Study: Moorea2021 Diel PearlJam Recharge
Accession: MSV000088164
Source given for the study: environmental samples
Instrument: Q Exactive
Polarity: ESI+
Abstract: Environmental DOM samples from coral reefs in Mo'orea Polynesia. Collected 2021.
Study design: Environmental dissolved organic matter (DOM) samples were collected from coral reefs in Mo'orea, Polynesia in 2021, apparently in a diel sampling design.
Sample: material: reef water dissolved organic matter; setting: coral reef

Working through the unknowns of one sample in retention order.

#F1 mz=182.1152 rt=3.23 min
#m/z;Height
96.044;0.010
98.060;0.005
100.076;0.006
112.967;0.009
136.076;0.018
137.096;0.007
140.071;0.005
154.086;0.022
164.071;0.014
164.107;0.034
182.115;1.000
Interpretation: The ion is C8H17NNaO2+. This ion alone may not settle the call.

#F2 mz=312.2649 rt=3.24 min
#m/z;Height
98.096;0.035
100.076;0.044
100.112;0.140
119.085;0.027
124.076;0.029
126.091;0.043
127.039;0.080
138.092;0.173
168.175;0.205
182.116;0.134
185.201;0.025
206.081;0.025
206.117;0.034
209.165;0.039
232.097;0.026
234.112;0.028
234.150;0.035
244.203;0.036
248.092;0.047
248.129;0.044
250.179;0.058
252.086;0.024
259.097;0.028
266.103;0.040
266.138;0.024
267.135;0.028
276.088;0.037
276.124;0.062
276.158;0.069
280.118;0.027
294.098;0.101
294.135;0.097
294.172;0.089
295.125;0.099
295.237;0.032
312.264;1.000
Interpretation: Losses from the precursor: NH3 to 295.237, C5H8 to 244.203. Fragments with one fitting formula: 168.175 C11H22N+, 138.092 C8H12NO+, 100.112 C6H14N+. Candidate ion formulas, none certain: C17H34N3O2+ (score 0.14, explains 37%).

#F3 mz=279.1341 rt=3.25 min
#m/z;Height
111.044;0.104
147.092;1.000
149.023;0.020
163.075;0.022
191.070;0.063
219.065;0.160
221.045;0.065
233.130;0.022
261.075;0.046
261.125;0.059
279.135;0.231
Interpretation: Losses from the precursor: C5H8O4 to 147.092. Fragments: 219.065 C12H11O4+, 147.092 C9H11N2+. [M+H]+ of C14H18N2O4; best candidate, uncertain: alpha-ribazole, Cc1cc2ncn(C3OC(CO)C(O)C3O)c2cc1C. (p = 0.68).
Ranked candidates for C14H18N2O4 [M+H]+: alpha-ribazole, Cc1cc2ncn(C3OC(CO)C(O)C3O)c2cc1C, p=0.68; none of these, p=0.32

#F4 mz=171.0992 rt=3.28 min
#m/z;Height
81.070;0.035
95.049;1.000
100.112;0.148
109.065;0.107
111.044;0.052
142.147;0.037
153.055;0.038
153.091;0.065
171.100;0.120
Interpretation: The ion is C7H16NaO3+. This ion alone may not settle the call.

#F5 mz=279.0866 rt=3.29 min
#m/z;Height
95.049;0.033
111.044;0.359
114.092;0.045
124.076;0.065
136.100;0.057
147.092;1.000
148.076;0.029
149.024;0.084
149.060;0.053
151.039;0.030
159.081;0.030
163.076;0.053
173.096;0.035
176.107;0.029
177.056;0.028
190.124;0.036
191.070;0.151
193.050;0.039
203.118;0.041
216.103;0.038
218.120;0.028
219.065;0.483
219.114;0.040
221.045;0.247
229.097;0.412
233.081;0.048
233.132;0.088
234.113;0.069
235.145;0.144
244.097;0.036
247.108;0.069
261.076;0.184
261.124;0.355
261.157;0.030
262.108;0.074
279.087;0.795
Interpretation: Losses from the precursor: H2O to 261.076, C2H4O2 to 219.065. Fragments: 261.076 C14H13O5+, 221.045 C11H9O5+, 219.065 C12H11O4+, 111.044 C6H7O2+. Best ion formula, uncertain: C14H15O6+.

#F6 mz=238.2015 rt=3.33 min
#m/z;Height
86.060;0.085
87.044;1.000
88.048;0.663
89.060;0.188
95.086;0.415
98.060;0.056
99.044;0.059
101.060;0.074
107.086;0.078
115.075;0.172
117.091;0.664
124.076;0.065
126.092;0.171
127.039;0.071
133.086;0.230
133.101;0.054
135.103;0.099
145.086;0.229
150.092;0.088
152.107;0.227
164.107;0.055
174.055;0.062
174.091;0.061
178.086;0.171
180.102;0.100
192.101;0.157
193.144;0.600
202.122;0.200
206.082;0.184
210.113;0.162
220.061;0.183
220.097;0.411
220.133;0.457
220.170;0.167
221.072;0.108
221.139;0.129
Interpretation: Losses from the precursor: C2H7N to 193.144. Best ion formula, uncertain: C11H28NO4+. A better scan would help confirm this.

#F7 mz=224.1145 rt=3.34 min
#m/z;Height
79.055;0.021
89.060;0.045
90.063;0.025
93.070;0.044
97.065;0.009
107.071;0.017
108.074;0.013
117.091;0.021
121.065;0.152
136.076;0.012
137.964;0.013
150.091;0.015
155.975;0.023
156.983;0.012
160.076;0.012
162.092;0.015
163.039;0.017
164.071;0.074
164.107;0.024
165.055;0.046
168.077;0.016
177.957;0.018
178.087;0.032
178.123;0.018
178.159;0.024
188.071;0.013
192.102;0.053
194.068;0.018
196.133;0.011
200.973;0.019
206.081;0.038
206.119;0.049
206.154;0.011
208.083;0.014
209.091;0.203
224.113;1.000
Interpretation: Fragments with one fitting formula: 93.070 C7H9+, 89.060 C4H9O2+, 79.055 C6H7+. Candidate ion formulas, none certain: C9H14N5O2+ (score 0.19, explains 49%).

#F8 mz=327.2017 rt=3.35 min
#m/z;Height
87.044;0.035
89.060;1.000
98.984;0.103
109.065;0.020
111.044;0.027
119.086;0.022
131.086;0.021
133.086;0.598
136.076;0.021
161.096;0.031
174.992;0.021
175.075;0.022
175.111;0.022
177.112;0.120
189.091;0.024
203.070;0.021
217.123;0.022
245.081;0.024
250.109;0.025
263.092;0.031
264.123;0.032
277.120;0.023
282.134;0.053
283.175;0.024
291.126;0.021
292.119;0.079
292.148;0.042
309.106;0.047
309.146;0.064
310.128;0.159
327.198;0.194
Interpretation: Fragment formulas: 177.112 C8H17O4+, 133.086 C6H13O3+, 89.060 C4H9O2+. Tentatively heptaethylene glycol, OCCOCCOCCOCCOCCOCCOCCO or a related isomer (C14H30O8, [M+H]+). (p = 0.68).
Ranked candidates for C14H30O8 [M+H]+: heptaethylene glycol, OCCOCCOCCOCCOCCOCCOCCO, p=0.14; none of these, p=0.86

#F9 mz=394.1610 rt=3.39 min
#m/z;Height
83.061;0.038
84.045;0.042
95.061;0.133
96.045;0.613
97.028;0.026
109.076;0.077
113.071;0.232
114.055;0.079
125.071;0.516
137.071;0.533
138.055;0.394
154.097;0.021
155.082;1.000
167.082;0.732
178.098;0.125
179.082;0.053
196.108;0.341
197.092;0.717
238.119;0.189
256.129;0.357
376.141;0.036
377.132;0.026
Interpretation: Peaks explained: 197.092 C9H13N2O3+, 167.082 C8H11N2O2+, 155.082 C7H11N2O2+, 96.045 C5H6NO+. Best ion formula, uncertain: C18H24N3O7+. (p = 0.60)

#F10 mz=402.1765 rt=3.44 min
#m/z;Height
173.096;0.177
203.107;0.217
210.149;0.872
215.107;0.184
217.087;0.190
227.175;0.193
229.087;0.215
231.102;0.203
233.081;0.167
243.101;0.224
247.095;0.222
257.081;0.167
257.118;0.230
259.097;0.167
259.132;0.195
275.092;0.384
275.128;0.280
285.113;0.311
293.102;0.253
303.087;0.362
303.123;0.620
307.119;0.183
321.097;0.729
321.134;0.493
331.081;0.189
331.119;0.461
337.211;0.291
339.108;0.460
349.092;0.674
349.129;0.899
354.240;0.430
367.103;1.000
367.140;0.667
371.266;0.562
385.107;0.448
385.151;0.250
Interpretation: Losses from the precursor: NH3 to 385.151, H2O + NH3 to 367.140. Peaks explained: 367.140 C18H23O8+, 349.129 C18H21O7+, 321.134 C17H21O6+, 321.097 C16H17O7+, 303.123 C17H19O5+, 210.149 C12H20NO2+. The ion is C18H28NO9+. (p = 0.99)

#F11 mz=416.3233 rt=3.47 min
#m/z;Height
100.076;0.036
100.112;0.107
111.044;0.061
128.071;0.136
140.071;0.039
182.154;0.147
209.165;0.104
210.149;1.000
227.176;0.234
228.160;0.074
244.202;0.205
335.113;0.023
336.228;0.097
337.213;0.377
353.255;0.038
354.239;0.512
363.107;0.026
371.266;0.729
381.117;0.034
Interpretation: Losses from the precursor: C2H7N to 371.266. Fragments with one fitting formula: 128.071 C6H10NO2+, 111.044 C6H7O2+, 100.112 C6H14N+.

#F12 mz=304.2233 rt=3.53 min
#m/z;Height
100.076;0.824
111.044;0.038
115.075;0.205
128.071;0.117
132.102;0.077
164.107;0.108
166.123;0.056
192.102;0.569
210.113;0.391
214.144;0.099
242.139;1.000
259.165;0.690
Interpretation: Losses from the precursor: C2H7N to 259.165. Fragments with one fitting formula: 128.071 C6H10NO2+, 115.075 C6H11O2+, 100.076 C5H10NO+. Candidate ion formulas, none certain: C14H30N3O4+ (score 0.18, explains 60%).

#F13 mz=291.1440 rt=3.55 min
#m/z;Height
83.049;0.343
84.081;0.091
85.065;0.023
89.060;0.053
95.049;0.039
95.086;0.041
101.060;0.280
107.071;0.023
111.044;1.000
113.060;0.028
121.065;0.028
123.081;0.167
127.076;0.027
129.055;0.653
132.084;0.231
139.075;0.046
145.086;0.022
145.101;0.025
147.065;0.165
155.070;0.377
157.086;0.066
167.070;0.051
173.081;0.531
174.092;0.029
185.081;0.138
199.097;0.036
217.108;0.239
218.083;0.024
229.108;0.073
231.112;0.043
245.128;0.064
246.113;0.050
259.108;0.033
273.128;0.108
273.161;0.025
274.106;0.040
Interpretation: Candidate ion formulas, none certain: C13H23O7+ (score 0.78, explains 79%). Top candidate: [M+H]+ of C13H22O7. If C13H23O7+: peaks explained: 173.081 C8H13O4+, 155.070 C8H11O3+, 129.055 C6H9O3+, 111.044 C6H7O2+.

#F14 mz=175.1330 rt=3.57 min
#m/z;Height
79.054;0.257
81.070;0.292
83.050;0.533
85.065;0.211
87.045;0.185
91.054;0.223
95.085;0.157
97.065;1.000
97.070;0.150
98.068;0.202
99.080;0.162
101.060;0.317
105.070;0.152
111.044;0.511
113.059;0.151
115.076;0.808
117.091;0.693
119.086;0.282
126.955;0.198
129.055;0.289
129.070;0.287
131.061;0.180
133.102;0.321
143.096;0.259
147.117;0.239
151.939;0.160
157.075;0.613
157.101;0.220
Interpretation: Assigned ions: 117.091 C6H13O2+, 115.076 C6H11O2+, 97.065 C6H9O+. C9H19O3+; most likely C9H18O3 as [M+H]+. No structure assigned. (p = 0.86)

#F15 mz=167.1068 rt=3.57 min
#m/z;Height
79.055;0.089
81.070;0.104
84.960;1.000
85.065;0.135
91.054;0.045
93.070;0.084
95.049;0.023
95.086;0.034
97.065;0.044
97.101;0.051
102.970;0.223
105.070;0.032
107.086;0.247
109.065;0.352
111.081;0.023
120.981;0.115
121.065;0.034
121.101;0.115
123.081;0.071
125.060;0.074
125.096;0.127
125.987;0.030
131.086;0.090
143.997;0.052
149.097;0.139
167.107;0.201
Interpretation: Losses from the precursor: H2O to 149.097, C2H2O to 125.096, CH2O2 to 121.101, C2H4O2 to 107.086. Fragments: 149.097 C10H13O+, 109.065 C7H9O+, 107.086 C8H11+. C10H15O2+; most likely C10H14O2 as [M+H]+. No structure assigned.

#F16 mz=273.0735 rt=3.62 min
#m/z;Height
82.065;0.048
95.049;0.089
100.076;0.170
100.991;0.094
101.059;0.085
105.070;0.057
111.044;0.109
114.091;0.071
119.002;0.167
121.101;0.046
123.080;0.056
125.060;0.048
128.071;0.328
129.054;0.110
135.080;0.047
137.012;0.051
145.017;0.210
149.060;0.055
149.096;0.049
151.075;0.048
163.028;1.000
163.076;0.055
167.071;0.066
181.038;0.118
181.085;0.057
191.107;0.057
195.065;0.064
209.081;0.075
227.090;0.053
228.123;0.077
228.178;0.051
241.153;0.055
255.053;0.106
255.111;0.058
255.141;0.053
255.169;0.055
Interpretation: Fragments with one fitting formula: 129.054 C6H9O3+, 128.071 C6H10NO2+, 100.076 C5H10NO+.
